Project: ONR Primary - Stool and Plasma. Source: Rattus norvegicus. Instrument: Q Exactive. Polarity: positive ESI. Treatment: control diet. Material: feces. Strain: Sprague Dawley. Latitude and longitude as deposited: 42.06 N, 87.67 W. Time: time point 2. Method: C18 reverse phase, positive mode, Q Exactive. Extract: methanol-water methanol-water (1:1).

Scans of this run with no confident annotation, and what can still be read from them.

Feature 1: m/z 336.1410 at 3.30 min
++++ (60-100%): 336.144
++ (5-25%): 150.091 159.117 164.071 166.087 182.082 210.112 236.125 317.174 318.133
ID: Tentative composition C15H23NNaO6+. A better scan would help confirm this. Confidence 0.80.
Fragment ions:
  m/z 150.091 C9H12NO+
  m/z 159.117 C12H15+
  m/z 164.071 C9H10NO2+
  m/z 166.087 C9H12NO2+
  m/z 182.082 C9H12NO3+
  m/z 210.112 C11H16NO3+
  m/z 236.125 C11H19NNaO3+
  m/z 318.133 C15H21NNaO5+ loss of H2O
  m/z 336.144 precursor

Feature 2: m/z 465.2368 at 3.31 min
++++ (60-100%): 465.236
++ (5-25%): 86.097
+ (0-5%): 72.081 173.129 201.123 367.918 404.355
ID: Tentative composition C25H34N2NaO5+. This ion alone may not settle the call. Confidence 0.70.
Fragment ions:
  m/z 72.081 C4H10N+
  m/z 86.097 C5H12N+
  m/z 173.129 C8H17N2O2+
  m/z 201.123 C9H17N2O3+
  m/z 465.236 precursor

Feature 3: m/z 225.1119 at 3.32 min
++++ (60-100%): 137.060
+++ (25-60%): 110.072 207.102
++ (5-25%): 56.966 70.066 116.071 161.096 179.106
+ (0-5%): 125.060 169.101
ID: Mass differences fit H2O to 207.102, CH2O2 to 179.106, CH2O2 + H2O to 161.096. Small ions: 116.071 C5H10NO2+, 110.072 C5H8N3+. Commonly read as 110.072 (histidine immonium), though other structures fit.

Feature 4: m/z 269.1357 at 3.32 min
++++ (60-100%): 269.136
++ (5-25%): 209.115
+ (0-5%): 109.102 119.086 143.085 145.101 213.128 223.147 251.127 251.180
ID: Tentative composition C12H22NaO5+. Confidence 0.90.
Fragment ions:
  m/z 109.102 C8H13+
  m/z 119.086 C9H11+
  m/z 143.085 C11H11+
  m/z 145.101 C11H13+
  m/z 209.115 C10H18NaO3+ loss of C2H4O2
  m/z 251.127 C12H20NaO4+ loss of H2O
  m/z 269.136 precursor

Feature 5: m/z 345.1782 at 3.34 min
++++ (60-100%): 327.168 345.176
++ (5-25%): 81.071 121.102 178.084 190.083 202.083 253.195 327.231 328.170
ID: Ranked ion formulas (unconfirmed): C17H26N2NaO4+ (score 0.09, explains 60%). Mass differences fit H2O to 327.168. Small ions: 121.102 C9H13+.

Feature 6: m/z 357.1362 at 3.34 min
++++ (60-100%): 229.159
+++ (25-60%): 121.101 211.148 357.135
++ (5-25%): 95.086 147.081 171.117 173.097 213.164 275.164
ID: C17H25O6S+; most likely C17H24O6S as [M+H]+. No structure assigned. Confidence 0.71.
Fragment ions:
  m/z 95.086 C7H11+
  m/z 121.101 C9H13+
  m/z 147.081 C10H11O+
  m/z 171.117 C13H15+
  m/z 173.097 C12H13O+
  m/z 211.148 C16H19+
  m/z 213.164 C16H21+
  m/z 229.159 C16H21O+
  m/z 275.164 C17H23O3+ loss of H2O3S
  m/z 357.135 precursor

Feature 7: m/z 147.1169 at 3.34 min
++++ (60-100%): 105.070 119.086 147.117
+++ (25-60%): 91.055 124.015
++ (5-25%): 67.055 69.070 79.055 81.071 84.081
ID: Mass differences fit C2H4 to 119.086, C3H6 to 105.070, C4H8 to 91.055, C5H8 to 79.055. Small ions: 119.086 C9H11+, 105.070 C8H9+, 91.055 C7H7+, 81.071 C6H9+, 79.055 C6H7+, 69.070 C5H9+. Commonly read as 91.055 (benzyl or tropylium), though other structures fit.

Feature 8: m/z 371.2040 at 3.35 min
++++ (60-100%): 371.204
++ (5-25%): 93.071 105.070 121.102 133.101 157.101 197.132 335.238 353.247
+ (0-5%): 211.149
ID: Small ions: 157.101 C12H13+, 133.101 C10H13+, 121.102 C9H13+, 105.070 C8H9+, 93.071 C7H9+.

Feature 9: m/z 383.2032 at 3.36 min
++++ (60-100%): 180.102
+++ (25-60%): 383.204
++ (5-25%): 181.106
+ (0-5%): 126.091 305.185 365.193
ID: Tentative composition C18H32NaO7+. A better scan would help confirm this. Some main peaks are unassigned, so the spectrum may be mixed.

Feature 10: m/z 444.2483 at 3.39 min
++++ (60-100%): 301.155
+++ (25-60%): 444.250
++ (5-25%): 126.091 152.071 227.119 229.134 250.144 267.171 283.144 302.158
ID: C24H34N3O5+; most likely C24H33N3O5 as [M+H]+. No structure assigned. Class: Tetrapyrroles and derivatives. Confidence 0.86.
Fragment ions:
  m/z 126.091 C7H12NO+
  m/z 152.071 C8H10NO2+
  m/z 227.119 C14H15N2O+
  m/z 229.134 C14H17N2O+
  m/z 250.144 C14H20NO3+
  m/z 267.171 C14H23N2O3+
  m/z 283.144 C17H19N2O2+
  m/z 301.155 C17H21N2O3+
  m/z 444.250 precursor

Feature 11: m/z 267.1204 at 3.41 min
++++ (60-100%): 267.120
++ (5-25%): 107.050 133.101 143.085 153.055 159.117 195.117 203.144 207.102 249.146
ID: Tentative composition C12H20NaO5+. Confidence 0.55.
Fragment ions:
  m/z 107.050 C7H7O+
  m/z 133.101 C10H13+
  m/z 143.085 C11H11+
  m/z 153.055 C8H9O3+
  m/z 207.102 C12H15O3+ loss of H5NaO2
  m/z 267.120 precursor

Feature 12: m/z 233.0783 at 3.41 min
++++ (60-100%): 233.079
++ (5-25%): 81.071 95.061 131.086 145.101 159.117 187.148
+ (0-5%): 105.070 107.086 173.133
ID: Composition C11H14NaO4+; not identified further. A better scan would help confirm this.

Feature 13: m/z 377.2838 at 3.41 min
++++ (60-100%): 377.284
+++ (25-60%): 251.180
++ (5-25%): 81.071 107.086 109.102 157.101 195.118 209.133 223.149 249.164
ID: C27H37O+; most likely C27H40O3 as [M+H-2H2O]+. No structure assigned. Confidence 0.71.
Fragment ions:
  m/z 81.071 C6H9+
  m/z 107.086 C8H11+
  m/z 109.102 C8H13+
  m/z 157.101 C12H13+
  m/z 195.118 C15H15+
  m/z 209.133 C16H17+
  m/z 223.149 C17H19+
  m/z 249.164 C19H21+
  m/z 251.180 C19H23+
  m/z 377.284 precursor
Ranked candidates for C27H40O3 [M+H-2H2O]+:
  Calcipotriol, C=C1C(=CC=C2CCCC3(C)C2CCC3C(C)C=CC(O)C2CC2)CC(O)CC1O, p=37%
  CC(C=CC(O)C1CC1)C1CCC2C3=CC=C4CC(O)CC(O)C4(C)C3CCC21C, p=16%
  other, p=47%

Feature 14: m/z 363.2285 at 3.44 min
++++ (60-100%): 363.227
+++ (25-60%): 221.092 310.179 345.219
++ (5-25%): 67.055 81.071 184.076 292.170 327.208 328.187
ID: Reads as metal adduct ion. Confidence 0.68.

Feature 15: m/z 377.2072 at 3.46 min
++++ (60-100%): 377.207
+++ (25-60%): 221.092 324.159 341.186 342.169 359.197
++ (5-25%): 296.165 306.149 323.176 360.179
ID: Tentative composition C20H29N2O5+. Confidence 0.80.
Fragment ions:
  m/z 221.092 C11H13N2O3+
  m/z 296.165 C19H22NO2+ loss of CH7NO3
  m/z 306.149 C20H20NO2+ loss of H9NO3
  m/z 323.176 C20H23N2O2+ loss of 3 H2O
  m/z 324.159 C20H22NO3+ loss of 2 H2O + NH3
  m/z 341.186 C20H25N2O3+ loss of 2 H2O
  m/z 359.197 C20H27N2O4+ loss of H2O
  m/z 377.207 precursor
